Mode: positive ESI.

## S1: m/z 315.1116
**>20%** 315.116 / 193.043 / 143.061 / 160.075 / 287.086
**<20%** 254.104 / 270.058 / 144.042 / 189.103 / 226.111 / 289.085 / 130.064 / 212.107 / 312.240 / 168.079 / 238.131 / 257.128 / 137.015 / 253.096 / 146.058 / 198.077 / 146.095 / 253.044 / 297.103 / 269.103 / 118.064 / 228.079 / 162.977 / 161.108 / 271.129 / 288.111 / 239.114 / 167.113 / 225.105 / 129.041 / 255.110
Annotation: Losses from the precursor: H2O to 297.103. Ranked ion formulas (unconfirmed): C17H19N2O2S+ 0.22. Retention time: 7.8 min.

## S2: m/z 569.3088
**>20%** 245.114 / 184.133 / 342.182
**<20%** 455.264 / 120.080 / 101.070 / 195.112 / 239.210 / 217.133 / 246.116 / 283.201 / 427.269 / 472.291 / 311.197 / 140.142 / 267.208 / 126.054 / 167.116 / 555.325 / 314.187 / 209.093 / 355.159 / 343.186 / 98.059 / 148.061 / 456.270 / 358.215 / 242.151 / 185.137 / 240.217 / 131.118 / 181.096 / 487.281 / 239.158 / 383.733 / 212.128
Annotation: By mass alone: 140.142 C9H18N+, 101.070 C4H9N2O+. Retention time: 8.5 min.

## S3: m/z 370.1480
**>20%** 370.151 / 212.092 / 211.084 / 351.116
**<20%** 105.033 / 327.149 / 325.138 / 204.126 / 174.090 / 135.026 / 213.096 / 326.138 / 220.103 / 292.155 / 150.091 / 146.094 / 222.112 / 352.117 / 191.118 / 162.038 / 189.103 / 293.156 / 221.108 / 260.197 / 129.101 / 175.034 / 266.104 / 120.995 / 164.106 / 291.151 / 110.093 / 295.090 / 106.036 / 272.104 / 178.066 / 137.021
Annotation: Unknown. Retention time: 8.7 min.

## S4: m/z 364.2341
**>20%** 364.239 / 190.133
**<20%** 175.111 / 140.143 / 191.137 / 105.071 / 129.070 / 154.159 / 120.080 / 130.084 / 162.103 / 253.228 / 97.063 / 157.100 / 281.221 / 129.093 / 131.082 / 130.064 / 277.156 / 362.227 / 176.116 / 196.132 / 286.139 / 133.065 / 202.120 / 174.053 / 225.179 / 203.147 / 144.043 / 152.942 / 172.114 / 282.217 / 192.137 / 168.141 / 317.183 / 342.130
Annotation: By mass alone: 154.159 C10H20N+, 140.143 C9H18N+. Retention time: 7.6 min.

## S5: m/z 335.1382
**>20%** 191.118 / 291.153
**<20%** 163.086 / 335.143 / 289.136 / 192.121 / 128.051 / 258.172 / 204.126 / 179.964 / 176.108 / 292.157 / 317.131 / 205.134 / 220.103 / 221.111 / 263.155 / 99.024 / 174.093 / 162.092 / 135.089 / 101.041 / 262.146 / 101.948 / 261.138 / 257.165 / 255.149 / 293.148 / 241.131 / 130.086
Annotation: Ranked ion formulas (unconfirmed): C17H23N2O3S+ 0.41. Retention time: 8.4 min.

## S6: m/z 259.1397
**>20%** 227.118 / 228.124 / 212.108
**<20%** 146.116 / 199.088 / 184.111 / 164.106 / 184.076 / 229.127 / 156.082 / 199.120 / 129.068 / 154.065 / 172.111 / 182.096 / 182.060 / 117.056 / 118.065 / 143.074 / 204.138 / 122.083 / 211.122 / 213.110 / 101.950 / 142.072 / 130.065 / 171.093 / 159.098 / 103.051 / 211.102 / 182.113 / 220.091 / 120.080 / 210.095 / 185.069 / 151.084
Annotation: Ranked ion formulas (unconfirmed): C15H19N2O2+ 0.21. Retention time: 7.9 min.

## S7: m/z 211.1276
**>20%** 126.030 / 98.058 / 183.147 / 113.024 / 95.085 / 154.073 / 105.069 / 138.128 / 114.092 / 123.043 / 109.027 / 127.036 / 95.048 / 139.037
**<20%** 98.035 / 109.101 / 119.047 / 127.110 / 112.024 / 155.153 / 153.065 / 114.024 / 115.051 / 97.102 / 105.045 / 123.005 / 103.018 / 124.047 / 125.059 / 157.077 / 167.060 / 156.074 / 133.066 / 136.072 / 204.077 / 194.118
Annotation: By mass alone: 138.128 C9H16N+, 109.101 C8H13+, 97.102 C7H13+. Retention time: 8.6 min.

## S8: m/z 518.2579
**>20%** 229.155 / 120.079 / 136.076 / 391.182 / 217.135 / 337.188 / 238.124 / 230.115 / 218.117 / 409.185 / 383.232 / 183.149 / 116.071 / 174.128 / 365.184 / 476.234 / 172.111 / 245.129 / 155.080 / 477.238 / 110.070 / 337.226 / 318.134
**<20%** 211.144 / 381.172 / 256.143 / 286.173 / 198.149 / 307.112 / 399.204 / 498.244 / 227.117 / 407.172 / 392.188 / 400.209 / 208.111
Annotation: By mass alone: 116.071 C5H10NO2+. Retention time: 7.7 min.

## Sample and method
Organism or sample type: Photorhabdus or Xenorhabdus
Mass spectrometer: impact
Preparation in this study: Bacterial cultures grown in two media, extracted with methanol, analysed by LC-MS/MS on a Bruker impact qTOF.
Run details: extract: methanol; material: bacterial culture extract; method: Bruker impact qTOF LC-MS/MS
Project: PhotoXeno Thai screen
Keywords: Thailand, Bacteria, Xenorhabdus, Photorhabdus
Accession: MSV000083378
